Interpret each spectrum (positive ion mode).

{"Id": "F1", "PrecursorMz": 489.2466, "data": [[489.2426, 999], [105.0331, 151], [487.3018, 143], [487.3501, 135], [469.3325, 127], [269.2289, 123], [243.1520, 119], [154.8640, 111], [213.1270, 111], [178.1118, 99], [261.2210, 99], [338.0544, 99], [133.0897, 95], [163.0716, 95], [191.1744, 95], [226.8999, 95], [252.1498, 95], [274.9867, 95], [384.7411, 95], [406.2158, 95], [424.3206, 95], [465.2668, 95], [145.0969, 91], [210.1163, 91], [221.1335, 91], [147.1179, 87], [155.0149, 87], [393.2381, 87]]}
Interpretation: Tentative composition C25H38NaO8+. This ion alone may not settle the call. Eluted at 6.4 min.

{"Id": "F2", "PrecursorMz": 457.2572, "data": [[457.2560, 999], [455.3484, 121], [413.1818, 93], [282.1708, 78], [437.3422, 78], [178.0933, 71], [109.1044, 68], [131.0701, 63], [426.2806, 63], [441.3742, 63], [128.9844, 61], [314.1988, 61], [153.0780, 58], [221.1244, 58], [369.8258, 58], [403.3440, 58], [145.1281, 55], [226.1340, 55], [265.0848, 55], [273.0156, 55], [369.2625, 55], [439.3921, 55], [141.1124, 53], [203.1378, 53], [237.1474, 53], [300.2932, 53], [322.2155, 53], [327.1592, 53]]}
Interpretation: Ion formula C25H38NaO6+; adduct and structure open. This ion alone may not settle the call. Eluted at 7.6 min.

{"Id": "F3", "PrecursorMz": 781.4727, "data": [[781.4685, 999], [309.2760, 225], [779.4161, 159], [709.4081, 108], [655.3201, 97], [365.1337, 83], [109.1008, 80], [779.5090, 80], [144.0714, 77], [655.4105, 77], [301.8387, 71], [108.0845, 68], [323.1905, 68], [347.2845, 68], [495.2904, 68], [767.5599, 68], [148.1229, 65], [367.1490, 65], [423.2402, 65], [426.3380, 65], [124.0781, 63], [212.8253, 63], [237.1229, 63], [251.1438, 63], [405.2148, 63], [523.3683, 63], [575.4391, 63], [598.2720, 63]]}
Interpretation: Tentative composition C40H70NaO13+. This ion alone may not settle the call. Eluted at 7.6 min.

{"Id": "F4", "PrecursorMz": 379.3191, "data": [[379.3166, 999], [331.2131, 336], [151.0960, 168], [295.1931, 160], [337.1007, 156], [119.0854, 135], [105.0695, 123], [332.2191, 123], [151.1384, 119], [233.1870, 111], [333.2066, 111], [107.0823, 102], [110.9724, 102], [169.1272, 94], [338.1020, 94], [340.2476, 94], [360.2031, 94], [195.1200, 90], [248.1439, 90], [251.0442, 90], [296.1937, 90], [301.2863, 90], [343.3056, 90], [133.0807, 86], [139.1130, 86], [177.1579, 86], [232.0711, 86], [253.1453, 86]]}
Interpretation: Tentative composition C22H44NaO3+. This ion alone may not settle the call. Eluted at 7.6 min.

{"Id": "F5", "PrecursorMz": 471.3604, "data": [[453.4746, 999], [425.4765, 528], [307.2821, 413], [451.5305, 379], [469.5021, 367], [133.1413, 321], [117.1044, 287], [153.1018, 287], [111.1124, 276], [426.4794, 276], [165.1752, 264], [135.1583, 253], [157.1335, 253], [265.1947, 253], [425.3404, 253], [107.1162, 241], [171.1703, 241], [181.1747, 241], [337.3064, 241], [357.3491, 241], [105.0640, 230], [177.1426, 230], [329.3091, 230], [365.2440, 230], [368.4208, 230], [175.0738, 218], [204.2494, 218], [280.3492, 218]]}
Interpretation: Tentative composition C25H52NaO6+. This ion alone may not settle the call. Eluted at 7.7 min.

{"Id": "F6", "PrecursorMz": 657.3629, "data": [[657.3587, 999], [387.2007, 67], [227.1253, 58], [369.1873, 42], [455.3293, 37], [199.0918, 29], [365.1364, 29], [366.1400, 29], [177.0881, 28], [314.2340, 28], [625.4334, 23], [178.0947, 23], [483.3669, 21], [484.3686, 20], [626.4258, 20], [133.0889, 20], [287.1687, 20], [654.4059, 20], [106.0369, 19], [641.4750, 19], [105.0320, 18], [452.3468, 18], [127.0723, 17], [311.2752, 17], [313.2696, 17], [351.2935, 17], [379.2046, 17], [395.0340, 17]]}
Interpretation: Likely formula C35H54O10 ([M+Na]+, ion C35H54NaO10+). This ion alone may not settle the call. Eluted at 8.0 min.

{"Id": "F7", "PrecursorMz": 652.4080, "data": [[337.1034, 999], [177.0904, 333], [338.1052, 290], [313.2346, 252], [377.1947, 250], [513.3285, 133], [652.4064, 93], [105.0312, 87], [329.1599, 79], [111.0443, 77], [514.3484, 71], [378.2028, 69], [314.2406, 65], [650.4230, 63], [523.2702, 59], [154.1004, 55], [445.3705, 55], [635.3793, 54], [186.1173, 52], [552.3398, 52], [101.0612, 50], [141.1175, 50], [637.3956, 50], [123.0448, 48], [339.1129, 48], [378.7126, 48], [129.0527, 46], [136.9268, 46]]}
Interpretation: Likely formula C35H54O10 ([M+NH4]+, ion C35H58NO10+). This scan alone may not settle the call. Eluted at 8.0 min.

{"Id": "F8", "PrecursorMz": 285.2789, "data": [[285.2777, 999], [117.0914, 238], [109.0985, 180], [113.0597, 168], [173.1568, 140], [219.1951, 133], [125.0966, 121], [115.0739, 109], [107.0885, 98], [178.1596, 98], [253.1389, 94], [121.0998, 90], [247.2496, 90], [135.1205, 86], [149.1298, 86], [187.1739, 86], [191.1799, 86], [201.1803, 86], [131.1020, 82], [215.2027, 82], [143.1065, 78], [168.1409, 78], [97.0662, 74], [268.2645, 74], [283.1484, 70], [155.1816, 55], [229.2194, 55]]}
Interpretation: Assigned ions: 149.1298 C11H17+, 143.1065 C8H15O2+, 125.0966 C8H13O+, 121.0998 C9H13+, 117.0914 C6H13O2+, 115.0739 C6H11O2+. Tentative composition C18H37O2+. Eluted at 8.2 min.

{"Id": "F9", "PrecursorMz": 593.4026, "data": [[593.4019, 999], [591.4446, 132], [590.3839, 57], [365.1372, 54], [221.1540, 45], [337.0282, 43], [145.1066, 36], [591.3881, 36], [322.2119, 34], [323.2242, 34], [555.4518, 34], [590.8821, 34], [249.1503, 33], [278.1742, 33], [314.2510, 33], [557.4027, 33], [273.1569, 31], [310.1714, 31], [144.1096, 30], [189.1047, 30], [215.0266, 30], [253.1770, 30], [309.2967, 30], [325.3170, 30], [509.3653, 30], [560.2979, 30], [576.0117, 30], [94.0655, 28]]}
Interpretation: Tentative composition C32H58NaO8+. This ion alone may not settle the call. Eluted at 8.7 min.

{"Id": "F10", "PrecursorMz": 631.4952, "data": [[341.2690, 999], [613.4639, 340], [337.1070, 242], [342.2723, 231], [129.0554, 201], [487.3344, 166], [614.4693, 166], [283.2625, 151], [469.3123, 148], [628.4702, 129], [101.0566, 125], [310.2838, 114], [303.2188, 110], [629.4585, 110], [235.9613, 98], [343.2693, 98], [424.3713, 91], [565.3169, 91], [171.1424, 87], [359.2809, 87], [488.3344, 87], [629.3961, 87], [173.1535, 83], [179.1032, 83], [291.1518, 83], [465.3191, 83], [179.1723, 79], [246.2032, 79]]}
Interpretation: Likely formula C35H64O8 ([M+NH4]+, ion C35H68NO8+). The selected precursor is its M+1 isotope peak. Eluted at 9.3 min.

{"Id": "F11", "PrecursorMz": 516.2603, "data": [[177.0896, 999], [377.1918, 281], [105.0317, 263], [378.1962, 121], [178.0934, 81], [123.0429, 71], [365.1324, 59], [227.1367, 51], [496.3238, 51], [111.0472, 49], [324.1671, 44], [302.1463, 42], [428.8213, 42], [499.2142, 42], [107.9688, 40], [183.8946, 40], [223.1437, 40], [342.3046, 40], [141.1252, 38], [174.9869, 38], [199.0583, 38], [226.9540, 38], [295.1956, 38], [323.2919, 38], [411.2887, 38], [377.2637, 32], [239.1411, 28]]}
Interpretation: Main product ions: 377.1918 C21H29O6+, 177.0896 C11H13O2+. Likely formula C28H34O8 ([M+NH4]+, ion C28H38NO8+). Eluted at 9.4 min.

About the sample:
Sample origin: Homo sapiens
Instrument: maXis
Study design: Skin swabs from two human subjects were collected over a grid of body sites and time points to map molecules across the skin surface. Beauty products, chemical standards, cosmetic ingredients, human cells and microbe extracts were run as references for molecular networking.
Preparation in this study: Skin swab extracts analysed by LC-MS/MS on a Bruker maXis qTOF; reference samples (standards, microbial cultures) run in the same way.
Material: skin swab
Data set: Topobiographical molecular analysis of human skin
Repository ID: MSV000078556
